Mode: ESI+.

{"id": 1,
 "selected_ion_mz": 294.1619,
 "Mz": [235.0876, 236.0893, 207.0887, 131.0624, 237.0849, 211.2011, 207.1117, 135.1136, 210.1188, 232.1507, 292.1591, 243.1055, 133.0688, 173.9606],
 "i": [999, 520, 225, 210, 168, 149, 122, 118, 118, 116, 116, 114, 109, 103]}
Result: Mass differences fit C3H9N to 235.0876. RT = 3.2 min

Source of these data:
Acquired on: impact
Run details: method: injection 20 uL; material: sea surface water; extract: carbon solid-phase filter
Project: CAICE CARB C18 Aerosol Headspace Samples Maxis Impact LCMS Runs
Keywords: CAICE
Accession: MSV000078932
